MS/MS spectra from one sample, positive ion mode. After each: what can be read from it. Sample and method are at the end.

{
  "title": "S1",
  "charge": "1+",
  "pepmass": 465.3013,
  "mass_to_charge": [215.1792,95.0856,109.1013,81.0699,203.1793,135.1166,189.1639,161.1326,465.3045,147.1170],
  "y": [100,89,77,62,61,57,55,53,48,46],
  "annotation": ["C16H23+","C7H11+","C8H13+","C6H9+","C15H23+","C10H15+","C14H21+","C12H17+","precursor","C11H15+"]
}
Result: Likely formula C27H48O6S ([M+H-2H2O]+, ion C27H45O4S+). Class: Steroids and steroid derivatives. Estimated probability 0.89. It comes off at 7.4 min.
Candidates, with the chance of each: CC(CCCC(C)C1CCC2C3C(O)CC4CC(O)CCC4(C)C3CCC12C)COS(=O)(=O)O as [M+H-2H2O]+ (in silico), p=10%; CC(C)=CCCC(C)C1CCC2C3CC=C4CC(OS(=O)(=O)O)CCC4(C)C3CCC12C as [M+H]+, p=7%; CC(C)C(CCC(C)C1CCC2C3C(O)CC4CC(O)CCC4(C)C3CCC12C)OS(=O)(=O)O as [M+H-2H2O]+, p=5%; not listed, p=78%

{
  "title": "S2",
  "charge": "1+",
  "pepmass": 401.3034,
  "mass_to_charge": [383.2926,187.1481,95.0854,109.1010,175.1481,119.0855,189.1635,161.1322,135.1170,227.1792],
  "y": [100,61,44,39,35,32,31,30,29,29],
  "annotation": ["","C14H19+","C7H11+","C8H13+","C13H19+","C9H11+","C14H21+","C12H17+","C10H15+","C17H23+"]
}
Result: The ion is C26H41O3+. Class: Steroids and steroid derivatives. Estimated probability 1.00. It comes off at 7.5 min.
Candidates, with the chance of each: Inecalcitol, CC(CC#CC(C)(C)O)C1CCC2C(=CC=C3CC(O)CC(O)C3)CCCC21C as [M+H]+, p=11%; Dihomoavicholic acid, CC(CCCCC(=O)O)C1C(O)CC2C3C(O)CC4CC(O)CCC4(C)C3CCC21C as [M+H-2H2O]+, p=6%; CC(CCCCC(=O)O)C1CCC2C3C(O)C(O)C4CC(O)CCC4(C)C3CCC12C as [M+H-2H2O]+, p=5%; not listed, p=78%

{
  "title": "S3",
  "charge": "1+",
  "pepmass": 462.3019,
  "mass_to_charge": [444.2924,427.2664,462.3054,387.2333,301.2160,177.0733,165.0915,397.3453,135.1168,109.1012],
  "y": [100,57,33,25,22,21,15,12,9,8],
  "annotation": ["C27H42NO2S+ (H2O lost)","C27H39O2S+ (H2O + NH3 lost)","precursor","","C20H29O2+","C11H13S+","C10H13O2+","","C10H15+","C8H13+"]
}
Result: Ion formula probably C27H44NO3S+. Estimated probability 0.72. It comes off at 7.6 min.
Candidates for C27H43NO3S [M+H]+, with the chance of each: CC(=O)C1CCC2C3CCC4CC(O)C(N5CCSC(C)(C)C5)CC4(C)C3C(=O)CC12C, p=19%; CC(=O)C1CCC2C3CCC4CCC(N5CCSC(C)(C)C5)C(O)C4(C)C3C(=O)CC12C, p=4%; not listed, p=77%

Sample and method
Organism: Hyaena hyaena
Instrument: Q Exactive
Study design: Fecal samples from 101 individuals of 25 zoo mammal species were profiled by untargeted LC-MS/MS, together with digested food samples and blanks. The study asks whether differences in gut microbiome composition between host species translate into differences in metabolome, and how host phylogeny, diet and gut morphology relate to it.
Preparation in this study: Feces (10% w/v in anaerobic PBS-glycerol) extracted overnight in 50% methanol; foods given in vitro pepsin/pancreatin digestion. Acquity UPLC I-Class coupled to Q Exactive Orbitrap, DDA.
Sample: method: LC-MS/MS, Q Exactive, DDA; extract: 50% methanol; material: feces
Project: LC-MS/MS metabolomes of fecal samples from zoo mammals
